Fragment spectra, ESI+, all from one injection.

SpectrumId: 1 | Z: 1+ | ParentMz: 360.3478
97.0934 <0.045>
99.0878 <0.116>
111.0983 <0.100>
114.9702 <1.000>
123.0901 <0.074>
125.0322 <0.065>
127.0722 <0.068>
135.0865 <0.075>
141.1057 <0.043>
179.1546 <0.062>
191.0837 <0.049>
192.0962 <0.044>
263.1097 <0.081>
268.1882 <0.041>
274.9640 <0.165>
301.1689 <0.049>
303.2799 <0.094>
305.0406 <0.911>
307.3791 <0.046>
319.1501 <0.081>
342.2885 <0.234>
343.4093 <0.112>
Best ion formula, uncertain: C21H46NO3+. This scan alone may not settle the call. Much of the strong signal is not assigned to this ion. Retention time: 1781 s.

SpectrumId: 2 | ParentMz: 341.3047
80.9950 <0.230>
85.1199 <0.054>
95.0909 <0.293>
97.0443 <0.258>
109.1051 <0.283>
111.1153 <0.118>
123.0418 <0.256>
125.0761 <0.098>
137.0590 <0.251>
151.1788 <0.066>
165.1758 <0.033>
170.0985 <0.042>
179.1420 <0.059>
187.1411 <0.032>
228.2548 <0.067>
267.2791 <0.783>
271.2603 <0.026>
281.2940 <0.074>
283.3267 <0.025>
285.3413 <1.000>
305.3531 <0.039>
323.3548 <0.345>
Best ion formula, uncertain: C21H41O3+. This scan alone may not settle the call. Much of the strong signal is not assigned to this ion. Retention time: 1838 s.

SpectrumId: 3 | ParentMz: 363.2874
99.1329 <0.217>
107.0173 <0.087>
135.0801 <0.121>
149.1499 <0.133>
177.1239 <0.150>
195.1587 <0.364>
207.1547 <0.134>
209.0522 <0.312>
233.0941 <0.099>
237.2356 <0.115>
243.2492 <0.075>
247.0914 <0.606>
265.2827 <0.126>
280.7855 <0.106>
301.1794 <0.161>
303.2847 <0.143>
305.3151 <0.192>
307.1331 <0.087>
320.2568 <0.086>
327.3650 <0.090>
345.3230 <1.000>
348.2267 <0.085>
Best ion formula, uncertain: C21H40NaO3+. This ion alone may not settle the call. Retention time: 1820 s.

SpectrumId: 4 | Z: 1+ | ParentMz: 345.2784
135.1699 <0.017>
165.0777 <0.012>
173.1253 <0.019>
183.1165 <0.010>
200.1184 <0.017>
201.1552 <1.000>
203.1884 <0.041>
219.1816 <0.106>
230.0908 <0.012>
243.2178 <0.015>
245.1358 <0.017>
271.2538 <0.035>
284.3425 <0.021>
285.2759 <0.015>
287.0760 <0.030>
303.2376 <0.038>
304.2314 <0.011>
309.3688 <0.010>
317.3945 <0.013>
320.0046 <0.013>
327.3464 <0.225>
Best ion formula, uncertain: C23H37O2+. This scan alone may not settle the call. Much of the strong signal is not assigned to this ion. Retention time: 1768 s.

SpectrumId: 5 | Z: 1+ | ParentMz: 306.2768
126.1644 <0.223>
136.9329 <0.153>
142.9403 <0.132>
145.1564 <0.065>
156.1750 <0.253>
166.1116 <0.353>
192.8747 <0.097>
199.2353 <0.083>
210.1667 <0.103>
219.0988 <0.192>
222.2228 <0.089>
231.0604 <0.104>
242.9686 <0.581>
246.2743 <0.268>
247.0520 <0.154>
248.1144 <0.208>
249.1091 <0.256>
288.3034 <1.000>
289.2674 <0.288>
Best ion formula, uncertain: C18H37NNaO+. This ion alone may not settle the call. Retention time: 1807 s.

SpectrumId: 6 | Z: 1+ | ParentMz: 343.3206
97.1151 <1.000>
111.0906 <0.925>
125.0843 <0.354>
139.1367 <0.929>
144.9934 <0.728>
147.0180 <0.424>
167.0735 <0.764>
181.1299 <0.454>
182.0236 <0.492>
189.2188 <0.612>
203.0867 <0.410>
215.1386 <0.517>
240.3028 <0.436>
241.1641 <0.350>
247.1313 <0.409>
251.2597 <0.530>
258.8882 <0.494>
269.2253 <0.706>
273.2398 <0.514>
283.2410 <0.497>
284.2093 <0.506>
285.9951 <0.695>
Best ion formula, uncertain: C21H43O3+. This scan alone may not settle the call. Much of the strong signal is not assigned to this ion. Retention time: 1808 s.

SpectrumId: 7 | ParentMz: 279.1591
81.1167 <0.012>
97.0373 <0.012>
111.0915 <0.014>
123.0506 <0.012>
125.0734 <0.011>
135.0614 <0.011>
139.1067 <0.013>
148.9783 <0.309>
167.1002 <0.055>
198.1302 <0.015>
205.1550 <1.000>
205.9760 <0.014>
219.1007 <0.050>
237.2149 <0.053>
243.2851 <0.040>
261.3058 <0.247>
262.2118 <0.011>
Ion formula C16H23O4+; adduct and structure open. This scan alone may not settle the call. Much of the strong signal is not assigned to this ion. Retention time: 1809 s.

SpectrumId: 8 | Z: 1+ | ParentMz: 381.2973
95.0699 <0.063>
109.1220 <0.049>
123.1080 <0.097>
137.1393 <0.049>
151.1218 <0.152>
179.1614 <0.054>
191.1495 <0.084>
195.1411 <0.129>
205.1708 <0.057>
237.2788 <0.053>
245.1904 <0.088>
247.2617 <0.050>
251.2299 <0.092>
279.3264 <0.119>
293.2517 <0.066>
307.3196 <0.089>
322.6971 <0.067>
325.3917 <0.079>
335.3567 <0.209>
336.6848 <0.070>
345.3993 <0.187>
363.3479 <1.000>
Best ion formula, uncertain: C21H42NaO4+. This scan alone may not settle the call. Much of the strong signal is not assigned to this ion. Retention time: 1834 s.

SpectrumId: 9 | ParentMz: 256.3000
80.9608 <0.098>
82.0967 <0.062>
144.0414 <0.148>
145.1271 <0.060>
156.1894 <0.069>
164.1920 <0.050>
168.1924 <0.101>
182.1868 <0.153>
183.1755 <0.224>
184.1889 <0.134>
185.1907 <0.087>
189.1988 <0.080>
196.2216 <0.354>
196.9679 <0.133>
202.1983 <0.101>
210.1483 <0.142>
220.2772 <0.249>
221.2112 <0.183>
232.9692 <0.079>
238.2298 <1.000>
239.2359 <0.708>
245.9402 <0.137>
Best ion formula, uncertain: C17H38N+. Much of the strong signal is not assigned to this ion. Retention time: 1871 s.

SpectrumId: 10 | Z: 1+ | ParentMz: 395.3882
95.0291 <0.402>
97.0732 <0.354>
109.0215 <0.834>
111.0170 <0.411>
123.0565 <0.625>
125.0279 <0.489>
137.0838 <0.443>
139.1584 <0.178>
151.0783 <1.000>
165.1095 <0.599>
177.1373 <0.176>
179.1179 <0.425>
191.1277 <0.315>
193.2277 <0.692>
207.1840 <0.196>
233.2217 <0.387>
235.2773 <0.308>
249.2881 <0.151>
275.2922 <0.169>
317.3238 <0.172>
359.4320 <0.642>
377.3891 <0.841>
Ion formula C26H51O2+; adduct and structure open. This scan alone may not settle the call. Much of the strong signal is not assigned to this ion. Retention time: 1816 s.

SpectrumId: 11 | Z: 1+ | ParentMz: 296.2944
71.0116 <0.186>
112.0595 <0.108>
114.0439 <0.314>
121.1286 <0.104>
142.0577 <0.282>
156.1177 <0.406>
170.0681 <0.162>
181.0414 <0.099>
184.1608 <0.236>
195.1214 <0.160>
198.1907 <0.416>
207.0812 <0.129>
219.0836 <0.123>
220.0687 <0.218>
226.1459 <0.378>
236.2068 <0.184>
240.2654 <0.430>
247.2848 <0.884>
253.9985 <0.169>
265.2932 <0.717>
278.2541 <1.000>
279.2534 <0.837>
Ion formula C19H38NO+; adduct and structure open. This scan alone may not settle the call. Much of the strong signal is not assigned to this ion. Retention time: 1766 s.

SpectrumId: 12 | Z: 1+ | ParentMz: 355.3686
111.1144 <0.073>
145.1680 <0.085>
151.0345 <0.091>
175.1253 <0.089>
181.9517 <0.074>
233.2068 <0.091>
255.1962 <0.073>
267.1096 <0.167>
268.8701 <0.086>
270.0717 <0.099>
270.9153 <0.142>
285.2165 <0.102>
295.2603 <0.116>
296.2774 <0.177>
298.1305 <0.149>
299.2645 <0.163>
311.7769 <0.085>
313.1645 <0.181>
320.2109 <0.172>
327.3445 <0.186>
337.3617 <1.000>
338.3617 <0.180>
Likely siloxane background ion. This scan alone may not settle the call. (p = 0.93). Retention time: 1864 s.

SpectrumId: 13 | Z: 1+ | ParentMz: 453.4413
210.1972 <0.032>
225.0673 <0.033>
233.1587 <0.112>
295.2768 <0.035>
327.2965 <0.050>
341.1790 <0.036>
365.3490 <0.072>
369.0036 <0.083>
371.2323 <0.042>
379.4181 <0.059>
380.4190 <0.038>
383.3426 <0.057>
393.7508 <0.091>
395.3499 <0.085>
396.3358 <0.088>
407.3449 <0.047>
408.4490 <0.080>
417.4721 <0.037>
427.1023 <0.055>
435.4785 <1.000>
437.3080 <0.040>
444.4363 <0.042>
Best ion formula, uncertain: C28H57N2O2+. This scan alone may not settle the call. Much of the strong signal is not assigned to this ion. Retention time: 1826 s.

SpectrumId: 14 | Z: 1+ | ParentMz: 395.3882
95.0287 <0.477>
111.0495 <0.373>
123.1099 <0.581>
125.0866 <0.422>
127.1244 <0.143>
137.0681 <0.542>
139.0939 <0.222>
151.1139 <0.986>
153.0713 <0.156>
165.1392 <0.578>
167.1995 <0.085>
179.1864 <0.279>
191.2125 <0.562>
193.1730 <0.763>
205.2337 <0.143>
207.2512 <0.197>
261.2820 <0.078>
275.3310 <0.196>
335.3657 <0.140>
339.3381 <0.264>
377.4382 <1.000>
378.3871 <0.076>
Ion formula C26H51O2+; adduct and structure open. This scan alone may not settle the call. Much of the strong signal is not assigned to this ion. Retention time: 1880 s.

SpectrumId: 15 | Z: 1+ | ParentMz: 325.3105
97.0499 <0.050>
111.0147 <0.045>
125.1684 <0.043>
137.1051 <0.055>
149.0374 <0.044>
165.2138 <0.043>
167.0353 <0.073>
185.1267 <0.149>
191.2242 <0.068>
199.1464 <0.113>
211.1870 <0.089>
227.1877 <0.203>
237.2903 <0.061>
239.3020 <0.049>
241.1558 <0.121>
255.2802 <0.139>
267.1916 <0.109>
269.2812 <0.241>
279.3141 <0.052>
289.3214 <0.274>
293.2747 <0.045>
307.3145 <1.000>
Best ion formula, uncertain: C21H41O2+. This scan alone may not settle the call. Much of the strong signal is not assigned to this ion. Retention time: 1831 s.

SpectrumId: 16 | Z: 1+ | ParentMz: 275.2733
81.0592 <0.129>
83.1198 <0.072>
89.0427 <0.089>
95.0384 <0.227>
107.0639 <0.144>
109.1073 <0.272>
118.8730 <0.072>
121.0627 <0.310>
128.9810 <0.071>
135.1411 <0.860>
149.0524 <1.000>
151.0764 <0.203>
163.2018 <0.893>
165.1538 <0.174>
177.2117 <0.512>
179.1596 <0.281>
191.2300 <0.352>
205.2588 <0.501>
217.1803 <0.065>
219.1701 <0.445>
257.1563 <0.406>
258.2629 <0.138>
Ion formula C20H35+; adduct and structure open. This scan alone may not settle the call. Much of the strong signal is not assigned to this ion. Retention time: 1876 s.

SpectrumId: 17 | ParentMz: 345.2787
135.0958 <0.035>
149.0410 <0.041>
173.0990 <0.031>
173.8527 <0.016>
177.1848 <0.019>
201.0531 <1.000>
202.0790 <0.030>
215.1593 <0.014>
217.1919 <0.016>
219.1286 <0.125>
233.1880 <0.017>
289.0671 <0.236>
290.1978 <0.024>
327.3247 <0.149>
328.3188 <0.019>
Ion formula C23H37O2+; adduct and structure open. This scan alone may not settle the call. Much of the strong signal is not assigned to this ion. Retention time: 1843 s.

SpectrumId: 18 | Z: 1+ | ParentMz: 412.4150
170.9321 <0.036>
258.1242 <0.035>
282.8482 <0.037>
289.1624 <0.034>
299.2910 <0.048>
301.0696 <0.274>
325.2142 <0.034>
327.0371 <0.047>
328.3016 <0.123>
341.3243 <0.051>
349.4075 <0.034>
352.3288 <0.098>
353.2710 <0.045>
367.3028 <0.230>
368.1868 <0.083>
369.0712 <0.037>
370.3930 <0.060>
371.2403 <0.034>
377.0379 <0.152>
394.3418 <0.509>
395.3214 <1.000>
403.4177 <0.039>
Best ion formula, uncertain: C26H54NO2+. This scan alone may not settle the call. Much of the strong signal is not assigned to this ion. Retention time: 1828 s.

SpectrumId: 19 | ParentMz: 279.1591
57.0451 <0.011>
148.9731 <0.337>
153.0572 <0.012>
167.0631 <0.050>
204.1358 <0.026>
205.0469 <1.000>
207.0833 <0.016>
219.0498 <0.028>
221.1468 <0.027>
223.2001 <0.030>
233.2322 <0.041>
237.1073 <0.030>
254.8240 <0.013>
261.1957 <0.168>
Ion formula C16H23O4+; adduct and structure open. This scan alone may not settle the call. Much of the strong signal is not assigned to this ion. Retention time: 1870 s.

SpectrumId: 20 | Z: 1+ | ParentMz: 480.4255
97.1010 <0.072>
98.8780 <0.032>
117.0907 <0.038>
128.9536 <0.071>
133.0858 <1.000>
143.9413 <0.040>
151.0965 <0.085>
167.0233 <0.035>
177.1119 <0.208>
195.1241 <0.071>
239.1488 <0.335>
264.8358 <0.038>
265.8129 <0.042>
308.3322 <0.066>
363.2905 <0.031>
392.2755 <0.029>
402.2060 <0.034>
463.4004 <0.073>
Tentatively 2-[2-[2-[2-(2-hexadecoxyethoxy)ethoxy]ethoxy]ethoxy]ethanol, CCCCCCCCCCCCCCCCOCCOCCOCCOCCOCCO or a related isomer (C26H54O6, [M+NH4]+). Class: Organooxygen compounds. (p = 0.52). Retention time: 1787 s.
Structure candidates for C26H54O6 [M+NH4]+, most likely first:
- 2-[2-[2-[2-(2-hexadecoxyethoxy)ethoxy]ethoxy]ethoxy]ethanol, CCCCCCCCCCCCCCCCOCCOCCOCCOCCOCCO 32%
- other 68%

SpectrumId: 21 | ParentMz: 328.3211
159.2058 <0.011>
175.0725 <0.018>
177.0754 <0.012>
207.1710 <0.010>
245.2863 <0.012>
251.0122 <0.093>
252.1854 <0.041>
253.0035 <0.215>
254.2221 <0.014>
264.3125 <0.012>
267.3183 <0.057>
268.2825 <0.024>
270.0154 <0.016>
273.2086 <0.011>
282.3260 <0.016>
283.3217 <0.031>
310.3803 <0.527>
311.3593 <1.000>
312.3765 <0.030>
Best ion formula, uncertain: C20H42NO2+. Much of the strong signal is not assigned to this ion. Retention time: 1763 s.

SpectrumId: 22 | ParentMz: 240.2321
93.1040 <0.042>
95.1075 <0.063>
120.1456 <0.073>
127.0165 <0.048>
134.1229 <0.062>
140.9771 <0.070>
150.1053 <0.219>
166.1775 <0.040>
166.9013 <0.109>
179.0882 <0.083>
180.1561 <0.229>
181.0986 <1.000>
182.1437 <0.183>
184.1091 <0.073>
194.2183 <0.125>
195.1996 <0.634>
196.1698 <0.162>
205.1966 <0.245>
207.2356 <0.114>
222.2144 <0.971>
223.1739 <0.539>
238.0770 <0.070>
Best ion formula, uncertain: C15H30NO+. Possibly formed in the source. Much of the strong signal is not assigned to this ion. Retention time: 1795 s.

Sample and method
Sample origin: Homo sapiens
Acquired on: LTQ Orbitrap Velos
Study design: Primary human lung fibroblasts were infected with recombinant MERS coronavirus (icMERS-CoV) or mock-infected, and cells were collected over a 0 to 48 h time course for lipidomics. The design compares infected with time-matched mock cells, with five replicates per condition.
Material: primary lung fibroblasts
Time: 36 h
Treatment: mock infection (no virus)
Method: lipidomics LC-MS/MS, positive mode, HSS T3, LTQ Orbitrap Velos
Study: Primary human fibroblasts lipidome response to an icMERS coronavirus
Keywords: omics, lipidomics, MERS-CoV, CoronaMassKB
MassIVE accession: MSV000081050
